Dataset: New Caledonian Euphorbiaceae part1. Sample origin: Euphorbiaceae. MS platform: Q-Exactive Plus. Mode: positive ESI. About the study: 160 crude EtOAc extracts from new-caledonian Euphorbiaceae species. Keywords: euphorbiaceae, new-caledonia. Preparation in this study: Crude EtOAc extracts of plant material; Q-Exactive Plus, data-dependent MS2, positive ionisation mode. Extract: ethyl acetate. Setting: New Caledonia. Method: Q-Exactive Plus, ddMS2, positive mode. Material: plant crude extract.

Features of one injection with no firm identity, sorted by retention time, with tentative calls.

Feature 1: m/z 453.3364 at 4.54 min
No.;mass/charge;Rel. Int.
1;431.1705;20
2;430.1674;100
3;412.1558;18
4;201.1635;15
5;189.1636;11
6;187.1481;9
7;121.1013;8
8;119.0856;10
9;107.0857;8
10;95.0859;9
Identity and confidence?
Low-mass fragments fit 119.0856 C9H11+, 107.0857 C8H11+, 95.0859 C7H11+. Formula: undetermined. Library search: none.

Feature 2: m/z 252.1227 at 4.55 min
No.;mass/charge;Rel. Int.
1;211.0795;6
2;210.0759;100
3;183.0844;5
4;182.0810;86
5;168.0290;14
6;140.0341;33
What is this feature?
Low-mass fragments fit 140.0341 C6H6NO3+. Formula: undetermined. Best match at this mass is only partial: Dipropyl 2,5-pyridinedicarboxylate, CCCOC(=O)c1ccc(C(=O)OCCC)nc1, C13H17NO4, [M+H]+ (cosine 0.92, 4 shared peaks).

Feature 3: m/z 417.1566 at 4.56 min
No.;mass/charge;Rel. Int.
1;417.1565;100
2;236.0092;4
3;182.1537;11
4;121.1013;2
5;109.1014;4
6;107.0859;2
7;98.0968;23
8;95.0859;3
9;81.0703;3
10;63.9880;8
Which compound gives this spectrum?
Low-mass fragments fit 109.1014 C8H13+, 107.0859 C8H11+, 98.0968 C6H12N+, 95.0859 C7H11+, 81.0703 C6H9+. Formula: undetermined. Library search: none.

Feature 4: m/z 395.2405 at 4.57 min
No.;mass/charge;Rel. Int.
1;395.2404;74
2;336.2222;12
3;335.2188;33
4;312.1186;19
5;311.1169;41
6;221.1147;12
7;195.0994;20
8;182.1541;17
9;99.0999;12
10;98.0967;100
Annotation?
Low-mass fragments fit 98.0967 C6H12N+. Formula: undetermined. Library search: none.

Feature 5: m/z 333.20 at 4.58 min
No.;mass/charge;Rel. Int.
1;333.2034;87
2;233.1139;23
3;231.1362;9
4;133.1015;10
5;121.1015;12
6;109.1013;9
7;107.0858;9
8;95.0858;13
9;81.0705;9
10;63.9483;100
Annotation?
Low-mass fragments fit 109.1013 C8H13+, 107.0858 C8H11+, 95.0858 C7H11+, 81.0705 C6H9+. Formula: undetermined. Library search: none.

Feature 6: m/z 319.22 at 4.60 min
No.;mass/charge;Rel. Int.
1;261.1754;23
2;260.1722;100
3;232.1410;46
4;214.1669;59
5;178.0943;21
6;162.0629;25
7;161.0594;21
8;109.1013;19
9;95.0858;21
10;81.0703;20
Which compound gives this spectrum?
Low-mass fragments fit 109.1013 C8H13+, 95.0858 C7H11+, 81.0703 C6H9+. Formula: undetermined. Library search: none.

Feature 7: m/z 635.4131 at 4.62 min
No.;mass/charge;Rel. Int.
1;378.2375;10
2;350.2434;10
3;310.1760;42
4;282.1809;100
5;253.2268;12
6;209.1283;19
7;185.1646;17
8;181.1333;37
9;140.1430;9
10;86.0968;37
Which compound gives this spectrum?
Low-mass fragments fit 140.1430 C9H18N+, 86.0968 C5H12N+. Formula: undetermined. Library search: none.

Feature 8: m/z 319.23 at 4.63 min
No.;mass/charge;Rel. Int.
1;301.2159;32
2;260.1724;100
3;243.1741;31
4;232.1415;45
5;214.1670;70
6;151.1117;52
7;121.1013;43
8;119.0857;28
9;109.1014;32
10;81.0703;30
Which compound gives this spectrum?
Low-mass fragments fit 119.0857 C9H11+, 109.1014 C8H13+, 81.0703 C6H9+. Formula: undetermined. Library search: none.

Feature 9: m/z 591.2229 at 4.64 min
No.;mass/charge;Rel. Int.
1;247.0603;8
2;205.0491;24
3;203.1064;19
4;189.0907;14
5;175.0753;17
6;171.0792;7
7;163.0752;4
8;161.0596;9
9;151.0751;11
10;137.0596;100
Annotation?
Formula: undetermined. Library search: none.

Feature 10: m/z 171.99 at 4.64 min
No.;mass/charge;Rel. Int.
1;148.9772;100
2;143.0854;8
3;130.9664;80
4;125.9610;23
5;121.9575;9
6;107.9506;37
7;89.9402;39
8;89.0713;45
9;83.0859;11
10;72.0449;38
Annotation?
Reads as inorganic or metal-containing ion. Estimated probability 0.80.

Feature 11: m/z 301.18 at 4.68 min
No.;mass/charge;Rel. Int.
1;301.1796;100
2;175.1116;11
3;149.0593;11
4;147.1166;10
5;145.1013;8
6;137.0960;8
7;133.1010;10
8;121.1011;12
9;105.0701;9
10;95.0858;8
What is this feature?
Low-mass fragments fit 147.1166 C11H15+, 145.1013 C11H13+, 105.0701 C8H9+, 95.0858 C7H11+. Formula: undetermined. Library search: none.

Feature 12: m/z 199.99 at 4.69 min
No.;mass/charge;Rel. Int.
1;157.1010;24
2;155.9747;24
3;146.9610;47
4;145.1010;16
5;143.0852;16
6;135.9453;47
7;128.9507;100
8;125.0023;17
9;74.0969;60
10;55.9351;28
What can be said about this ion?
Reads as iron adduct ion (FeC4H13O3Cl+). Estimated probability 0.94.

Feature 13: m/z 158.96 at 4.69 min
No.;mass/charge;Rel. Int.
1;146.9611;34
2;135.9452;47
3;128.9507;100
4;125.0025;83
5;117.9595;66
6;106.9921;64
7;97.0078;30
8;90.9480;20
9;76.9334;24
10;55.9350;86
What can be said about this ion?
Reads as inorganic or metal-containing ion. Estimated probability 0.80.

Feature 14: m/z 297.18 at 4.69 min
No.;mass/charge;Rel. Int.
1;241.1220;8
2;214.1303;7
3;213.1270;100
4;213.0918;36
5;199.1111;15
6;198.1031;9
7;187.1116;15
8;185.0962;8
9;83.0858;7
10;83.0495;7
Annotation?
Low-mass fragments fit 83.0858 C6H11+, 83.0495 C5H7O+. Formula: undetermined. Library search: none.

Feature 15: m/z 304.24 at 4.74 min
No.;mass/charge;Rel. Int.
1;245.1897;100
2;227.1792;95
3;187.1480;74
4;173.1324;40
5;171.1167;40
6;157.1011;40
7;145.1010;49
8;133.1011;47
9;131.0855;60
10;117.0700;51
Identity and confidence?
Low-mass fragments fit 173.1324 C13H17+, 171.1167 C13H15+, 157.1011 C12H13+, 145.1010 C11H13+, 131.0855 C10H11+, 117.0700 C9H9+. Formula: undetermined. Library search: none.

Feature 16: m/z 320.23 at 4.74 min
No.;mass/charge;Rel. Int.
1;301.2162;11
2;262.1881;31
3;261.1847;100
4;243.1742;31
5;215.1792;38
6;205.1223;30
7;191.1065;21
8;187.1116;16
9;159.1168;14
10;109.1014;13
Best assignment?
Ion formula C20H31O3+; adduct and structure open. The selected precursor is its M+1 isotope peak. Estimated probability 0.92.

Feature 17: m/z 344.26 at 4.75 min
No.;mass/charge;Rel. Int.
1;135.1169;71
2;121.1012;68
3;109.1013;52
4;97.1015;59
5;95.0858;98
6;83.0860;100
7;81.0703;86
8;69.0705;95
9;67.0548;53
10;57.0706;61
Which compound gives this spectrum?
Low-mass fragments fit 109.1013 C8H13+, 97.1015 C7H13+, 95.0858 C7H11+, 83.0860 C6H11+, 81.0703 C6H9+, 69.0705 C5H9+, 67.0548 C5H7+, 57.0706 C4H9+. Formula: undetermined. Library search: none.

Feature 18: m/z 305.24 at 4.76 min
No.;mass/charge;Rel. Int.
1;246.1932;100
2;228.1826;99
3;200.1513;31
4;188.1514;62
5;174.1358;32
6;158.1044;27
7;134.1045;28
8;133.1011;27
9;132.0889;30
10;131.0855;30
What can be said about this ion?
Formula: undetermined. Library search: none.

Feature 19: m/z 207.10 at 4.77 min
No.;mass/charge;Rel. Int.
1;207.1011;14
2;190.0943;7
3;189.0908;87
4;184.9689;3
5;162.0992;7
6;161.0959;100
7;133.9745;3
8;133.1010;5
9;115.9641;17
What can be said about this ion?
Formula: undetermined. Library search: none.

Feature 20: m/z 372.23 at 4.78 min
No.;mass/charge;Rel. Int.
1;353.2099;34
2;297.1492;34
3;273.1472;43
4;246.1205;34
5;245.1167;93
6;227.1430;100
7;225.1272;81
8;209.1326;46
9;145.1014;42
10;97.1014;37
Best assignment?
Low-mass fragments fit 145.1014 C11H13+, 97.1014 C7H13+. Formula: undetermined. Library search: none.

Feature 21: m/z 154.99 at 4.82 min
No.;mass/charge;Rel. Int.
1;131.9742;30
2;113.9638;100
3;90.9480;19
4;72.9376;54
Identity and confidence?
Reads as inorganic or metal-containing ion. Estimated probability 0.80.

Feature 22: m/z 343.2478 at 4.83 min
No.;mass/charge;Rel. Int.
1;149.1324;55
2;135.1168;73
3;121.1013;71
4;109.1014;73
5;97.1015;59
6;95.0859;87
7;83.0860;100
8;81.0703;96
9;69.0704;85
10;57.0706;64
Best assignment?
Low-mass fragments fit 149.1324 C11H17+, 109.1014 C8H13+, 97.1015 C7H13+, 95.0859 C7H11+, 83.0860 C6H11+, 81.0703 C6H9+, 69.0704 C5H9+, 57.0706 C4H9+. Formula: undetermined. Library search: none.

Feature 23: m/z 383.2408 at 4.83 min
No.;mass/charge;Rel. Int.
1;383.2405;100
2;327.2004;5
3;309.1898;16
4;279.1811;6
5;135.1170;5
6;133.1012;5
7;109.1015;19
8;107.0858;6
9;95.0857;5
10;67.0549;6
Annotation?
Low-mass fragments fit 109.1015 C8H13+, 107.0858 C8H11+, 95.0857 C7H11+, 67.0549 C5H7+. Formula: undetermined. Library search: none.

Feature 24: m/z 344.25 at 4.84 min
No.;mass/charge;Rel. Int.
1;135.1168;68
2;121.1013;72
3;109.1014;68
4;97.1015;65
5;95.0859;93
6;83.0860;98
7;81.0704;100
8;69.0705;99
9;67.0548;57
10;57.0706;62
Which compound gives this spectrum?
Low-mass fragments fit 109.1014 C8H13+, 97.1015 C7H13+, 95.0859 C7H11+, 83.0860 C6H11+, 81.0704 C6H9+, 69.0705 C5H9+, 67.0548 C5H7+, 57.0706 C4H9+. Formula: undetermined. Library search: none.

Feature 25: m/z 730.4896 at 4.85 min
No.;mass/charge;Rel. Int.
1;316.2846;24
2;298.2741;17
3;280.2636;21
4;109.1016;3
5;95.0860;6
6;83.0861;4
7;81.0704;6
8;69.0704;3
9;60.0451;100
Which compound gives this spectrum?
Low-mass fragments fit 95.0860 C7H11+, 81.0704 C6H9+, 60.0451 C2H6NO+. Formula: undetermined. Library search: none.

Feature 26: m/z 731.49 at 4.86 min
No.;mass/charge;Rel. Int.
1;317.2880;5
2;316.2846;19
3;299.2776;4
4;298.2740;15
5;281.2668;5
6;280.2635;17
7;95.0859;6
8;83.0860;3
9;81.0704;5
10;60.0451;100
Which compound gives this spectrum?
Low-mass fragments fit 95.0859 C7H11+, 60.0451 C2H6NO+. Formula: undetermined. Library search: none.

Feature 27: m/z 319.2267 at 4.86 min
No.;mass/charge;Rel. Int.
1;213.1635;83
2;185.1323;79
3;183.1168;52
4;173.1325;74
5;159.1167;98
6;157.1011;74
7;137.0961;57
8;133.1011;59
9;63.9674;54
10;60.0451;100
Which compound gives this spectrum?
Low-mass fragments fit 173.1325 C13H17+, 159.1167 C12H15+, 157.1011 C12H13+, 60.0451 C2H6NO+. Formula: undetermined. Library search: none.

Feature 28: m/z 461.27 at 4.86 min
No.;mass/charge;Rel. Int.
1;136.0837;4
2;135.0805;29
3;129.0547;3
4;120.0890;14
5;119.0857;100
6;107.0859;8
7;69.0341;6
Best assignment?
Low-mass fragments fit 119.0857 C9H11+, 107.0859 C8H11+, 69.0341 C4H5O+. Formula: undetermined. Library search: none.

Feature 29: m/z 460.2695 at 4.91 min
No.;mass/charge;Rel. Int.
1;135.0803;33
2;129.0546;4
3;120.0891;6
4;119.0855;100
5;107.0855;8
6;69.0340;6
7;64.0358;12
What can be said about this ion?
Low-mass fragments fit 119.0855 C9H11+, 107.0855 C8H11+, 69.0340 C4H5O+. Formula: undetermined. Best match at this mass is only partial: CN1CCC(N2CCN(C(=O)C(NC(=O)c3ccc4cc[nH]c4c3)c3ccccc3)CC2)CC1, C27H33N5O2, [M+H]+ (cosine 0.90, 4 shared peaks).

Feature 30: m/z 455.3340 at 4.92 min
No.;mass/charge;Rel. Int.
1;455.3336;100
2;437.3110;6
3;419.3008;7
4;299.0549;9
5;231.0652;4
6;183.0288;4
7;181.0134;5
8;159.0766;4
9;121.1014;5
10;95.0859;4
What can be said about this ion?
Low-mass fragments fit 159.0766 C6H11N2O3+, 95.0859 C7H11+. Formula: undetermined. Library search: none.
